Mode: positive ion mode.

dict(SpectrumId="F1", PrecursorMz=696.5204, peaks={119.0847: (100, "C9H11+"), 283.2605: (41, "C18H35O2+"), 284.2635: 8, 309.2759: (27, "C20H37O2+"), 310.2779: 7})
Tentative composition C36H74NO11+. RT = 19.6 min.
Structure candidates for C36H70O11 [M+NH4]+, most likely first: CCCCCCCCC=CCCCCCCCC(=O)OCCOCCOCCOCCOCCOCCOCCOCCOCCO (0.51); none of these (0.49)

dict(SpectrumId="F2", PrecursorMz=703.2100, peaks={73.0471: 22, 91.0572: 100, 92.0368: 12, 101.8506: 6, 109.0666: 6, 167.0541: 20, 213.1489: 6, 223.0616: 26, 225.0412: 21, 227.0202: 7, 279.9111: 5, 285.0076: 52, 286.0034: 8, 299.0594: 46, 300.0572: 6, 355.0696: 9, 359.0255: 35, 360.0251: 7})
Reads as siloxane background ion. RT = 19.7 min

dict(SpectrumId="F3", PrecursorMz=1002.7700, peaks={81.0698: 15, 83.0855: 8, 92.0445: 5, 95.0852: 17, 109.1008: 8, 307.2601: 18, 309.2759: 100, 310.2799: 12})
Small ions: 109.1008 C8H13+, 95.0852 C7H11+, 83.0855 C6H11+, 81.0698 C6H9+. No confident formula. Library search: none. RT = 19.8 min

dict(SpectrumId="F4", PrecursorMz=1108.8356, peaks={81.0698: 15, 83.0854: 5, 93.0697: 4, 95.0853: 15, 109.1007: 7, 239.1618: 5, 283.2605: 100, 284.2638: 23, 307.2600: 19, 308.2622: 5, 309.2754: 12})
Small ions: 109.1007 C8H13+, 95.0853 C7H11+, 83.0854 C6H11+, 81.0698 C6H9+. No confident formula. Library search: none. RT = 19.9 min

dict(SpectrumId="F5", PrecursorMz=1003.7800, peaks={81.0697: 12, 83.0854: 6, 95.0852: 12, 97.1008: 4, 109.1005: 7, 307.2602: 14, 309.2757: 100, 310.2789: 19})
Small ions: 109.1005 C8H13+, 95.0852 C7H11+, 83.0854 C6H11+, 81.0697 C6H9+. No confident formula. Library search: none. RT = 19.9 min

dict(SpectrumId="F6", PrecursorMz=680.4750, peaks={57.0702: (8, "C4H9+"), 119.0847: (21, "C9H11+"), 383.1371: (15, "C22H24O4P+"), 439.1991: (52, "C26H32O4P+"), 440.2031: 17, 495.2612: (100, "C30H40O4P+"), 496.2647: 39, 497.2681: 5, 551.3243: (10, "C34H48O4P+"), 552.3292: 5})
Tentative composition C42H67NO4P+. RT = 19.9 min.
Structure candidates for C42H63O4P [M+NH4]+, most likely first: Tris(2,4-di-tert-butylphenyl)phosphate, CC(C)(C)c1ccc(OP(=O)(Oc2ccc(C(C)(C)C)cc2C(C)(C)C)Oc2ccc(C(C)(C)C)cc2C(C)(C)C)c(C(C)(C)C)c1 (0.30); none of these (0.70)

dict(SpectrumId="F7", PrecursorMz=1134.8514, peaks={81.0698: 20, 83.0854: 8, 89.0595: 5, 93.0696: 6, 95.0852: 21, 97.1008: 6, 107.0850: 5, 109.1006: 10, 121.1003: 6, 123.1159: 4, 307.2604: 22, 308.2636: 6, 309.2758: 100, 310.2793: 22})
Small ions: 121.1003 C9H13+, 109.1006 C8H13+, 97.1008 C7H13+, 95.0852 C7H11+, 93.0696 C7H9+, 89.0595 C4H9O2+, 83.0854 C6H11+, 81.0698 C6H9+. No confident formula. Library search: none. RT = 19.9 min

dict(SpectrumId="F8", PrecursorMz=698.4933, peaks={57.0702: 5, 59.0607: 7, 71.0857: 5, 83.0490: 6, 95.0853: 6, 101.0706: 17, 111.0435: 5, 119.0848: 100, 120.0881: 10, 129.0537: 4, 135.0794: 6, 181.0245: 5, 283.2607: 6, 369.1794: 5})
Small ions: 135.0794 C9H11O+, 119.0848 C9H11+, 111.0435 C6H7O2+, 101.0706 C4H9N2O+, 95.0853 C7H11+, 83.0490 C5H7O+, 71.0857 C5H11+, 59.0607 C2H7N2+, 57.0702 C4H9+. No confident formula. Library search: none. RT = 19.9 min

dict(SpectrumId="F9", PrecursorMz=1022.7982, peaks={81.0698: (7, "C6H9+"), 83.0852: (8, "C6H11+"), 89.0596: 6, 95.0852: (10, "C7H11+"), 97.1007: (5, "C7H13+"), 109.1005: (6, "C8H13+"), 121.1002: (4, "C9H13+"), 199.1317: (7, "C11H19O3+"), 281.2447: (24, "C18H33O2+"), 282.2487: 6, 283.2604: (100, "C18H35O2+"), 284.2634: 16, 309.2758: (82, "C20H37O2+"), 310.2791: 20})
Tentative composition C56H112NO14+. This ion alone may not settle the call. RT = 19.9 min

dict(SpectrumId="F10", PrecursorMz=1004.7888, peaks={81.0697: (13, "C6H9+"), 83.0853: (6, "C6H11+"), 95.0851: (12, "C7H11+"), 97.1008: (5, "C7H13+"), 109.1005: (6, "C8H13+"), 307.2601: (12, "C20H35O2+"), 309.2755: (100, "C20H37O2+"), 310.2788: 24})
Likely formula C56H106O13 ([M+NH4]+, ion C56H110NO13+). RT = 20.0 min.
Structure candidates for C56H106O13 [M+NH4]+, most likely first: CCCCCCCCC=CCCCCCCCC(=O)OCCOCCOCCOCCOCCOCCOCCOCCOCCOCCOC(=O)CCCCCCCC=CCCCCCCCC (in silico) (0.14); none of these (0.86)

dict(SpectrumId="F11", PrecursorMz=350.3229, peaks={89.0595: 100, 107.0697: (6, "C4H11O3+"), 133.0850: 7, 143.0517: 15, 151.0952: (23, "C6H15O4+"), 185.0614: 72})
[M+NH4]+ of C19H40O4; a weak lead is 2-[2-(2-tridecoxyethoxy)ethoxy]ethanol, CCCCCCCCCCCCCOCCOCCOCCO or something close to it. RT = 20.1 min.
Structure candidates for C19H40O4 [M+NH4]+, most likely first: 2-[2-(2-tridecoxyethoxy)ethoxy]ethanol, CCCCCCCCCCCCCOCCOCCOCCO (0.66); none of these (0.34)

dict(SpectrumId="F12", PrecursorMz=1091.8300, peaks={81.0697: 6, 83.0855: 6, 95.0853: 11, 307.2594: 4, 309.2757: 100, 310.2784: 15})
Small ions: 95.0853 C7H11+, 83.0855 C6H11+, 81.0697 C6H9+. No confident formula. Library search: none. RT = 20.1 min

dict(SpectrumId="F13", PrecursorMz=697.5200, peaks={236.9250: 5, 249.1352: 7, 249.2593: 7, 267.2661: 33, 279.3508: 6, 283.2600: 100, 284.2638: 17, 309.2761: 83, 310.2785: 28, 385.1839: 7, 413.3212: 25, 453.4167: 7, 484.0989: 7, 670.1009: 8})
Tentative formulas, best first: C37H75N2NaO6P+, score 0.10. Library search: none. RT = 20.2 min

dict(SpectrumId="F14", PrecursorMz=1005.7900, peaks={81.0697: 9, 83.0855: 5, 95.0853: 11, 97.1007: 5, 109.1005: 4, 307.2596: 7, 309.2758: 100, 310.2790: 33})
Small ions: 95.0853 C7H11+, 83.0855 C6H11+, 81.0697 C6H9+. No confident formula. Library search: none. RT = 20.3 min

dict(SpectrumId="F15", PrecursorMz=1022.7975, peaks={92.0446: 26, 95.0855: (8, "C7H11+"), 97.8558: 6, 236.1624: (6, "C14H22NO2+"), 283.2603: (100, "C18H35O2+"), 284.2628: 15, 309.2755: (59, "C20H37O2+"), 310.2786: 12, 477.5826: 7, 740.6861: 6, 759.8436: 7, 805.0031: 10, 970.4022: 7})
Tentative composition C56H112NO14+. This ion alone may not settle the call. RT = 20.3 min

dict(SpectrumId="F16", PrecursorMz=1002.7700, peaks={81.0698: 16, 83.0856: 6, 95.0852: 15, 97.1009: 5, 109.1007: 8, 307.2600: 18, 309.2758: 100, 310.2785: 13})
Small ions: 109.1007 C8H13+, 95.0852 C7H11+, 83.0856 C6H11+, 81.0698 C6H9+. No confident formula. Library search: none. RT = 20.4 min

dict(SpectrumId="F17", PrecursorMz=1004.7879, peaks={81.0697: (13, "C6H9+"), 83.0853: (8, "C6H11+"), 95.0852: (15, "C7H11+"), 97.1007: (5, "C7H13+"), 109.1004: (7, "C8H13+"), 121.1002: (5, "C9H13+"), 307.2609: (11, "C20H35O2+"), 308.2630: 4, 309.2757: (100, "C20H37O2+"), 310.2791: 28})
Likely formula C56H106O13 ([M+NH4]+, ion C56H110NO13+). RT = 20.4 min.
Structure candidates for C56H106O13 [M+NH4]+, most likely first: CCCCCCCCC=CCCCCCCCC(=O)OCCOCCOCCOCCOCCOCCOCCOCCOCCOCCOC(=O)CCCCCCCC=CCCCCCCCC (in silico) (0.14); none of these (0.86)

dict(SpectrumId="F18", PrecursorMz=1048.8142, peaks={81.0697: (10, "C6H9+"), 83.0853: (6, "C6H11+"), 95.0852: (11, "C7H11+"), 97.1008: (4, "C7H13+"), 109.1005: (6, "C8H13+"), 307.2601: (10, "C20H35O2+"), 309.2757: (100, "C20H37O2+"), 310.2793: 20})
Likely formula C58H110O14 ([M+NH4]+, ion C58H114NO14+). RT = 20.4 min.
Structure candidates for C58H110O14 [M+NH4]+, most likely first: CCCCCCCCC=CCCCCCCCC(=O)OCCOCCOCCOCCOCCOCCOCCOCCOCCOCCOCCOC(=O)CCCCCCCC=CCCCCCCCC (in silico) (0.20); none of these (0.80)

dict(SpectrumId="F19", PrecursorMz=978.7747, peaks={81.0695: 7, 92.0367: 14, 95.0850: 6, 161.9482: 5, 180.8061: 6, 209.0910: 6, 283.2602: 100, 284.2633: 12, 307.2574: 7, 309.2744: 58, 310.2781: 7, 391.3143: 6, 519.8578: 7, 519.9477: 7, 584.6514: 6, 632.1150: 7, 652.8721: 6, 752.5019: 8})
Small ions: 95.0850 C7H11+, 81.0695 C6H9+. No confident formula. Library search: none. RT = 20.4 min

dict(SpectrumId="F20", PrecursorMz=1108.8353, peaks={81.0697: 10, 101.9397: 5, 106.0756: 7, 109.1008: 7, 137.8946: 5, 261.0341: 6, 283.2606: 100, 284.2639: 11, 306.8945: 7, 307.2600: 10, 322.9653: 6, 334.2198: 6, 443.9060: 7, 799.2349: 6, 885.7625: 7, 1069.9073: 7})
Small ions: 109.1008 C8H13+, 81.0697 C6H9+. No confident formula. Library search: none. RT = 20.5 min

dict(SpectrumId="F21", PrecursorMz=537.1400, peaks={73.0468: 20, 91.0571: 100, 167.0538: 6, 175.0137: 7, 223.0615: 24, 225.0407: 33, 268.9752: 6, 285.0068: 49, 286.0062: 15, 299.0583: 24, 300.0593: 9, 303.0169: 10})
Reads as siloxane background ion. RT = 20.5 min

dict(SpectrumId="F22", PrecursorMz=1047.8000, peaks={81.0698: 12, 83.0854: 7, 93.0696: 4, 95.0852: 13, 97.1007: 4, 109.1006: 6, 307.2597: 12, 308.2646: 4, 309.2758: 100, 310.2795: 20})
Small ions: 109.1006 C8H13+, 95.0852 C7H11+, 83.0854 C6H11+, 81.0698 C6H9+. No confident formula. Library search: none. RT = 20.7 min

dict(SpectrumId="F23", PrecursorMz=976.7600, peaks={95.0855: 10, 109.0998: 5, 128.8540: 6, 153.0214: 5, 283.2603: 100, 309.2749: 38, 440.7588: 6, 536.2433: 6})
Small ions: 109.0998 C8H13+, 95.0855 C7H11+. No confident formula. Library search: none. RT = 20.8 min

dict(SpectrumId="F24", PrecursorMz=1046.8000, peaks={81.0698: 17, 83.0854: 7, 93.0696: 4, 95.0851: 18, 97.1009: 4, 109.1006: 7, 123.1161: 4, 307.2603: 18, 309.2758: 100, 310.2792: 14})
Small ions: 109.1006 C8H13+, 95.0851 C7H11+, 83.0854 C6H11+, 81.0698 C6H9+. No confident formula. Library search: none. RT = 20.8 min

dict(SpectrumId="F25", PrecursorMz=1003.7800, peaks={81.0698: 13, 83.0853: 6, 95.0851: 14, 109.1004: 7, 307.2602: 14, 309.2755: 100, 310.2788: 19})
Small ions: 109.1004 C8H13+, 95.0851 C7H11+, 83.0853 C6H11+, 81.0698 C6H9+. No confident formula. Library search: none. RT = 20.8 min

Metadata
Sample origin: Theonella swinhoei
MS platform: Q Exactive
Strain: yellow chemotype
Project: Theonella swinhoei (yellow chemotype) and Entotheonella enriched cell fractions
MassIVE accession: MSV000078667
